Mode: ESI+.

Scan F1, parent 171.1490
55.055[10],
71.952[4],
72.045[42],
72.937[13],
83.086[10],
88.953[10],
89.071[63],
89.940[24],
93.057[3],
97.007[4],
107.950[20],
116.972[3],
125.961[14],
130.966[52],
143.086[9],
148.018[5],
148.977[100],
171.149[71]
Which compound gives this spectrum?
Ion formula probably C9H19N2O+. Some main peaks are unassigned, so the spectrum may be mixed. Retention time: 3.7 min.

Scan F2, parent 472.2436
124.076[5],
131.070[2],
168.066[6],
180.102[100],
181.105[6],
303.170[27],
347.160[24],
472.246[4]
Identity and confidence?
Ion formula probably C25H34N3O6+. This ion alone may not settle the call. Retention time: 3.8 min.
Fragment ions: 124.076: C7H10NO+; 168.066: C8H10NO3+; 180.102: C10H14NO2+; 303.170: C17H23N2O3+ (C8H11NO3 lost); 347.160: C18H23N2O5+ (C7H11NO lost); 472.246: C25H34N3O6+ precursor

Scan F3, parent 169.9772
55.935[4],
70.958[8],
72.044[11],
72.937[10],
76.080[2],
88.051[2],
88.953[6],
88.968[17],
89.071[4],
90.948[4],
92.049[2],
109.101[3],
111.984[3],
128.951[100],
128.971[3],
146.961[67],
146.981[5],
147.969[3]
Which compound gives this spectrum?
Reads as inorganic or metal-containing ion. Retention time: 3.8 min.

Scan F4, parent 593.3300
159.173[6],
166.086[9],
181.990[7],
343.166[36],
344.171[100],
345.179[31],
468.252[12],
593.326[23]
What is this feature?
C33H45N4O6+; most likely C33H44N4O6 as [M+H]+. No structure assigned. Retention time: 3.8 min.

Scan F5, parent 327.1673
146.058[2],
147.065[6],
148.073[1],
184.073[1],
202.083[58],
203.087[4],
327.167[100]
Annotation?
Ion formula probably C17H24N2NaO3+. Retention time: 3.9 min.
Fragment ions: 202.083: C10H13NNaO2+ (C7H11NO lost); 327.167: C17H24N2NaO3+ precursor

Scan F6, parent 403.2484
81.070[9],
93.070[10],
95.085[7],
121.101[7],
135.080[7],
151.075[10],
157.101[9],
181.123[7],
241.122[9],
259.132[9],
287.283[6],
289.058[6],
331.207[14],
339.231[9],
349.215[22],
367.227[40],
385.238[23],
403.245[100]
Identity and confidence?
Losses from the precursor: H2O to 385.238, 2 H2O to 367.227. Candidate ion formulas, none certain: C24H35O5+, score 0.81. Under C24H35O5+: assigned ions: 385.238 C24H33O4+, 367.227 C24H31O3+, 349.215 C24H29O2+, 339.231 C23H31O2+, 259.132 C16H19O3+, 241.122 C16H17O2+, 181.123 C11H17O2+, 157.101 C12H13+, 151.075 C9H11O2+, 135.080 C9H11O+, 121.101 C9H13+, 95.085 C7H11+, 93.070 C7H9+, 81.070 C6H9+. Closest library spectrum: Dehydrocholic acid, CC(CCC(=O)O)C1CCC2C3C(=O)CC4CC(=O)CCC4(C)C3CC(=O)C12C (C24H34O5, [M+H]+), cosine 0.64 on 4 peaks; too weak to name it. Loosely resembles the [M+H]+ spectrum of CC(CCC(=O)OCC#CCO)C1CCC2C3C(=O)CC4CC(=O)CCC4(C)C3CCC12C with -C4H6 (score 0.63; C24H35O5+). Retention time: 3.9 min.

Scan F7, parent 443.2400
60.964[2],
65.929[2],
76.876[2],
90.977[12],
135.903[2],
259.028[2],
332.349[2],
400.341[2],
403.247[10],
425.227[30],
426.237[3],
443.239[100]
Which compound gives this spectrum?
Ion formula C24H36NaO6+; adduct and structure open. A better scan would help confirm this. Retention time: 4.0 min.

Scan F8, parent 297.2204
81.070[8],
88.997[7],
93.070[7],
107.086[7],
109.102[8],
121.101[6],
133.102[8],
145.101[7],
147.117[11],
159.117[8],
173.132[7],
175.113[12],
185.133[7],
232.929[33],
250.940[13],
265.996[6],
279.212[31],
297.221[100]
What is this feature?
Ion formula C21H29O+; adduct and structure open. Retention time: 4.0 min.

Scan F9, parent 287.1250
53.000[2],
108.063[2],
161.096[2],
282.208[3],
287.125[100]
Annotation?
Ion formula probably C15H20NaO4+. Retention time: 4.0 min.

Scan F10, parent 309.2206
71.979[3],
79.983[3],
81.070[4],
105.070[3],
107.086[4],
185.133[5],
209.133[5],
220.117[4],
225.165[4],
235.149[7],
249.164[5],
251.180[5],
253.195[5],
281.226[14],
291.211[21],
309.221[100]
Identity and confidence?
Ion formula probably C22H29O+. A better scan would help confirm this. Retention time: 4.0 min.
Fragment ions: 81.070: C6H9+; 105.070: C8H9+; 107.086: C8H11+; 185.133: C14H17+ (C8H12O lost); 235.149: C18H19+ (C4H10O lost); 249.164: C19H21+ (C3H8O lost); 251.180: C19H23+ (C3H6O lost); 253.195: C19H25+ (C3H4O lost); 281.226: C21H29+ (CO lost); 291.211: C22H27+ (H2O lost); 309.221: C22H29O+ precursor

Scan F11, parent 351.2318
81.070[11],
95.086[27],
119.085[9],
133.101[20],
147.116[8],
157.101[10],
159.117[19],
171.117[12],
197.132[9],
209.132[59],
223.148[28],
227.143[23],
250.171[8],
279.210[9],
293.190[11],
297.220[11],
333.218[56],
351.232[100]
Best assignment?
Ion formula probably C24H31O2+. Retention time: 4.0 min.
Fragment ions: 81.070: C6H9+; 95.086: C7H11+; 119.085: C9H11+; 133.101: C10H13+; 147.116: C11H15+; 157.101: C12H13+ (C12H18O2 lost); 159.117: C12H15+ (C12H16O2 lost); 171.117: C13H15+ (C11H16O2 lost); 197.132: C15H17+ (C9H14O2 lost); 209.132: C16H17+ (C8H14O2 lost); 223.148: C17H19+ (C7H12O2 lost); 227.143: C16H19O+ (C8H12O lost); 250.171: C19H22+•; 279.210: C21H27+ (C3H4O2 lost); 293.190: C21H25O+ (C3H6O lost); 297.220: C21H29O+ (C3H2O lost); 351.232: C24H31O2+ precursor
Ranked candidates for C24H34O4 [M+H-2H2O]+: 12alpha-hydroxy-3-oxochola-4,6-dien-24-oate, CC(CCC(=O)O)C1CCC2C3C=CC4=CC(=O)CCC4(C)C3CC(O)C12C (14%); something else (86%)

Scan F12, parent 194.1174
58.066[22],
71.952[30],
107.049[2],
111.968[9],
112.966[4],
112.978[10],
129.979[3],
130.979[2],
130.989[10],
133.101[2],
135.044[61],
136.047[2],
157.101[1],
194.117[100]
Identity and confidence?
C11H16NO2+; most likely C11H16NO2 as [M]+. No structure assigned. Retention time: 4.0 min.
Fragment ions: 58.066: C3H8N+ (C8H8O2 lost); 135.044: C8H7O2+ (C3H9N lost); 194.117: C11H16NO2+ precursor
Ranked candidates for C11H16NO2 [M]+: (4-carboxyphenyl)methyl-trimethylazanium, C[N+](C)(C)Cc1ccc(C(=O)O)cc1 (48%); (3-carboxyphenyl)methyl-trimethylazanium, C[N+](C)(C)Cc1cccc(C(=O)O)c1 (3%); something else (49%)

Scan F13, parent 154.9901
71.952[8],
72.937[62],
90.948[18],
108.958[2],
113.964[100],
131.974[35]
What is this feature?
Reads as inorganic or metal-containing ion. Retention time: 4.1 min.

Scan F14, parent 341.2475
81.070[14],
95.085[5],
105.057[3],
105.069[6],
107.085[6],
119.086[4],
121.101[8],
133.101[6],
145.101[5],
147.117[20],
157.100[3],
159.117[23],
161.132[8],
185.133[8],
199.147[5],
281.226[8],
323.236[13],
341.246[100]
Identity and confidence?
Ion formula C23H33O2+; adduct and structure open. Class: Steroids and steroid derivatives. A better scan would help confirm this. Retention time: 4.1 min.
Fragment ions: 81.070: C6H9+; 95.085: C7H11+; 105.069: C8H9+; 107.085: C8H11+; 119.086: C9H11+; 121.101: C9H13+; 133.101: C10H13+; 145.101: C11H13+ (C12H20O2 lost); 147.117: C11H15+ (C12H18O2 lost); 157.100: C12H13+ (C11H20O2 lost); 159.117: C12H15+ (C11H18O2 lost); 161.132: C12H17+ (C11H16O2 lost); 185.133: C14H17+ (C9H16O2 lost); 199.147: C15H19+ (C8H14O2 lost); 281.226: C21H29+ (C2H4O2 lost); 323.236: C23H31O+ (H2O lost); 341.246: C23H33O2+ precursor

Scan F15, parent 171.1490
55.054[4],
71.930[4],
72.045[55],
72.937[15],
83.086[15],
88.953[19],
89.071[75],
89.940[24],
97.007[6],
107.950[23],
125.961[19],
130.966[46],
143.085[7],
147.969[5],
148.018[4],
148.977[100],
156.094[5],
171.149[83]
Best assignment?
Ion formula probably C9H19N2O+. Retention time: 4.2 min.

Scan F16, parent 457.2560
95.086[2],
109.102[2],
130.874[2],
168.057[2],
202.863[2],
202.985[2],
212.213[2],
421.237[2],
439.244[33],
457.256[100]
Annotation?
Ion formula probably C25H38NaO6+. Retention time: 4.2 min.
Fragment ions: 95.086: C7H11+; 109.102: C8H13+; 439.244: C25H36NaO5+ (H2O lost); 457.256: C25H38NaO6+ precursor

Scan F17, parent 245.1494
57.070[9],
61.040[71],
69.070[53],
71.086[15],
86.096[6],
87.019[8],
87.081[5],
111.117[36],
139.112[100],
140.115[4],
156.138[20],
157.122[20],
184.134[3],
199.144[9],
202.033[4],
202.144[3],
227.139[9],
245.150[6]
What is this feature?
[M+H]+ of C11H20N2O4; best candidate, uncertain: 2-(carbamoylcarbamoyl)-2-ethyl-3-methylhexanoic acid, CCCC(C)C(CC)(C(=O)O)C(=O)NC(N)=O. Class: Carboxylic acids and derivatives. Retention time: 4.2 min.
Fragment ions: 57.070: C4H9+ (C7H12N2O4 lost); 69.070: C5H9+ (C6H12N2O4 lost); 71.086: C5H11+ (C6H10N2O4 lost); 86.096: C5H12N+ (C6H9NO4 lost); 87.019: C2H3N2O2+ (C9H18O2 lost); 87.081: C5H11O+ (C6H10N2O3 lost); 111.117: C8H15+ (C3H6N2O4 lost); 139.112: C9H15O+ (C2H6N2O3 lost); 156.138: C9H18NO+ (C2H3NO3 lost); 157.122: C9H17O2+ (C2H4N2O2 lost); 199.144: C10H19N2O2+ (CH2O2 lost); 227.139: C11H19N2O3+ (H2O lost); 245.150: C11H21N2O4+ precursor
Ranked candidates for C11H20N2O4 [M+H]+: 2-(carbamoylcarbamoyl)-2-ethyl-3-methylhexanoic acid, CCCC(C)C(CC)(C(=O)O)C(=O)NC(N)=O (67%); something else (33%)

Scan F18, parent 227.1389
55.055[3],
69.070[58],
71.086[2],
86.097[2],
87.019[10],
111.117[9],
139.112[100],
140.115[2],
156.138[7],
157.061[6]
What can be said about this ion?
[M+H]+ of C11H18N2O3; best candidate, uncertain: pentobarbital, CCCC(C)C1(CC)C(=O)NC(=O)NC1=O. Class: Diazines. Retention time: 4.2 min.
Fragment ions: 69.070: C5H9+ (C6H10N2O3 lost); 87.019: C2H3N2O2+ (C9H16O lost); 111.117: C8H15+ (C3H4N2O3 lost); 139.112: C9H15O+ (C2H4N2O2 lost); 156.138: C9H18NO+ (C2HNO2 lost); 157.061: C6H9N2O3+ (C5H10 lost)
Ranked candidates for C11H18N2O3 [M+H]+: pentobarbital, CCCC(C)C1(CC)C(=O)NC(=O)NC1=O (66%); Amobarbital, CCC1(CCC(C)C)C(=O)N=C(O)NC1=O (20%); something else (14%)

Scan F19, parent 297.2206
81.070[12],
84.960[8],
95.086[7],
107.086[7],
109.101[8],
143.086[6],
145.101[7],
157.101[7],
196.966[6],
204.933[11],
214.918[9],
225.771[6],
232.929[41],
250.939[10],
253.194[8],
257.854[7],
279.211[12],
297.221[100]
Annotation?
Ion formula probably C21H29O+. Retention time: 4.3 min.

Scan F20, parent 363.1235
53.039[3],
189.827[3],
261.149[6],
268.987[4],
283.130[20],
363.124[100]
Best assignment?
C17H24NaO5S+; most likely C17H24O5S as [M+Na]+. No structure assigned. This ion alone may not settle the call. Retention time: 4.4 min.
Fragment ions: 53.039: C4H5+; 283.130: C16H20NaO3+ (CH4O2S lost); 363.124: C17H24NaO5S+ precursor

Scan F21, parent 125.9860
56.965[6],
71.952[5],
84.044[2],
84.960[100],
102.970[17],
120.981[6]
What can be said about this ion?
Reads as calcium adduct ion (CaC3H4NO2+). Retention time: 4.5 min.

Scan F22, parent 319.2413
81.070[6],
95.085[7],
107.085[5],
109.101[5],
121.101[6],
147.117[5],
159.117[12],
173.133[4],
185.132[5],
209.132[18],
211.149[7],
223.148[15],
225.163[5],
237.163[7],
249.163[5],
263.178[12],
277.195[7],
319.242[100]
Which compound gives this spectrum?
Ion formula probably C24H31+. Retention time: 4.5 min.
Fragment ions: 81.070: C6H9+; 95.085: C7H11+; 107.085: C8H11+; 109.101: C8H13+; 121.101: C9H13+ (C15H18 lost); 147.117: C11H15+ (C13H16 lost); 159.117: C12H15+ (C12H16 lost); 173.133: C13H17+ (C11H14 lost); 185.132: C14H17+ (C10H14 lost); 209.132: C16H17+ (C8H14 lost); 211.149: C16H19+ (C8H12 lost); 223.148: C17H19+ (C7H12 lost); 225.163: C17H21+ (C7H10 lost); 237.163: C18H21+ (C6H10 lost); 249.163: C19H21+ (C5H10 lost); 263.178: C20H23+ (C4H8 lost); 277.195: C21H25+ (C3H6 lost); 319.242: C24H31+ precursor

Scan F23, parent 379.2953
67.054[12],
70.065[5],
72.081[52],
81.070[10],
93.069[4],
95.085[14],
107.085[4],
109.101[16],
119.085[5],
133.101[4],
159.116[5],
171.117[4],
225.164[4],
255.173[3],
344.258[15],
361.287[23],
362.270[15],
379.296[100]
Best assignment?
C22H39N2O3+; most likely C22H38N2O3 as [M+H]+. No structure assigned. Retention time: 4.5 min.
Fragment ions: 67.054: C5H7+; 70.065: C4H8N+; 72.081: C4H10N+; 81.070: C6H9+; 93.069: C7H9+; 95.085: C7H11+; 107.085: C8H11+; 109.101: C8H13+; 119.085: C9H11+; 133.101: C10H13+; 159.116: C12H15+; 171.117: C13H15+; 344.258: C22H34NO2+ (H2O + NH3 lost); 362.270: C22H36NO3+ (NH3 lost); 379.296: C22H39N2O3+ precursor

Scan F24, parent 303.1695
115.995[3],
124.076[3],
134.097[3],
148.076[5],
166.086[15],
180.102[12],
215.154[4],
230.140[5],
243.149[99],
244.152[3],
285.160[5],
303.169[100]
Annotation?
Tentatively CCC1=C(C)C(=O)NC1=Cc1[nH]c(C)c(CCC(=O)O)c1C or a related isomer (C17H22N2O3, [M+H]+). Class: Tetrapyrroles and derivatives. Retention time: 4.6 min.
Fragment ions: 148.076: C9H10NO+ (C8H13NO2 lost); 166.086: C9H12NO2+ (C8H11NO lost); 180.102: C10H14NO2+ (C7H9NO lost); 215.154: C14H19N2+ (C3H4O3 lost); 243.149: C15H19N2O+ (C2H4O2 lost); 285.160: C17H21N2O2+ (H2O lost); 303.169: C17H23N2O3+ precursor
Ranked candidates for C17H22N2O3 [M+H]+: CCC1=C(C)C(=O)NC1=Cc1[nH]c(C)c(CCC(=O)O)c1C (29%); CCC1=C(CC)C(=Cc2[nH]cc(CCC(=O)O)c2C)NC1=O (5%); CCC1=C(C)C(=O)NC1=Cc1cc(C)c(CCCC(=O)O)[nH]1 (4%); something else (62%)

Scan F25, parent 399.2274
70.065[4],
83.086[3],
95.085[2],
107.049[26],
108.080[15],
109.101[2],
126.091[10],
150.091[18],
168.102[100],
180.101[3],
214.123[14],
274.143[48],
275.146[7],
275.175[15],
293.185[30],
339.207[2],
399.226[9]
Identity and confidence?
C23H31N2O4+; most likely C23H30N2O4 as [M+H]+. No structure assigned. Retention time: 4.6 min.
Fragment ions: 107.049: C7H7O+; 108.080: C7H10N+; 126.091: C7H12NO+; 150.091: C9H12NO+; 168.102: C9H14NO2+; 214.123: C14H16NO+ (C9H15NO3 lost); 274.143: C16H20NO3+ (C7H11NO lost); 275.175: C16H23N2O2+ (C7H8O2 lost); 293.185: C16H25N2O3+ (C7H6O lost); 399.226: C23H31N2O4+ precursor

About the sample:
Sample origin: Rattus norvegicus
MS platform: Q Exactive
Study design: Rat cecum samples from two sites (MI and NY) were profiled by untargeted metabolomics as part of a study mapping gene-microbiome interactions and their effect on the microbiome and metabolome. Samples are run in plates together with blanks, washes and standard mixes.
Sample metadata: material: cecum; setting: site NY; method: C18 reverse phase, positive mode, Q Exactive; extract: 50% MeOH
Data set: CMI - SEED - Cecum Metabolomics
Accession: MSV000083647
